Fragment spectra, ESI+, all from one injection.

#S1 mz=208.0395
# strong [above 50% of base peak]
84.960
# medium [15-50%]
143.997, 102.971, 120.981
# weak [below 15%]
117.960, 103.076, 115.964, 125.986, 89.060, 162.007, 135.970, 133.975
Reads as calcium adduct ion (CaC7H10N3O2+). Retention time: 11.1 min.

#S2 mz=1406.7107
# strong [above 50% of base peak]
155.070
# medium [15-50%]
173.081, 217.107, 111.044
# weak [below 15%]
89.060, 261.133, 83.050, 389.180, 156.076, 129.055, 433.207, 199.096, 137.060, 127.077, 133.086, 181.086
By mass alone: 111.044 C6H7O2+, 89.060 C4H9O2+, 83.050 C5H7O+. No formula scored well. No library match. Retention time: 5.9 min.

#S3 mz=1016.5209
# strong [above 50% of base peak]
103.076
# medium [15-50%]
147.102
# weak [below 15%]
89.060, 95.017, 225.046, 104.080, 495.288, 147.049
By mass alone: 103.076 C5H11O2+, 89.060 C4H9O2+. No formula scored well. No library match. Retention time: 10.8 min.

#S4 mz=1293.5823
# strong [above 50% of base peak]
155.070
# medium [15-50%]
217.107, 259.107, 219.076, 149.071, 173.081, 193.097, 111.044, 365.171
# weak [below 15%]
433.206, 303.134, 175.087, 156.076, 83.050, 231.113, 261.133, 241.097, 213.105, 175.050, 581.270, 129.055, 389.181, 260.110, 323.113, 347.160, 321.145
By mass alone: 129.055 C6H9O3+, 111.044 C6H7O2+, 83.050 C5H7O+. No formula scored well. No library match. Retention time: 6.0 min.

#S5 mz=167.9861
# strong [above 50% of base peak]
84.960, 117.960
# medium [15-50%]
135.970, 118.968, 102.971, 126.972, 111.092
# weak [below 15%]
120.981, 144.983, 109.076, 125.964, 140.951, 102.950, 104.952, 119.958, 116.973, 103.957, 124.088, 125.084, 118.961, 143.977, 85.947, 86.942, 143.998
Likely inorganic or metal-containing ion. This scan alone may not settle the call. Retention time: 11.0 min.

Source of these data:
Species: Homo sapiens
Instrument: Q Exactive
Study design: Swabs from human lips, tongue and teeth were profiled by LC-MS/MS to build a 3D spatial map of mouth metabolites.
Preparation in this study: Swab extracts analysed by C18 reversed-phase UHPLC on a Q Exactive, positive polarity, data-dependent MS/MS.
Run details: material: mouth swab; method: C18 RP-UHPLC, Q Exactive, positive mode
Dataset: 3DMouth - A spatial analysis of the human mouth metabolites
Keywords: Human, Swab, Mouth, Teeth
MassIVE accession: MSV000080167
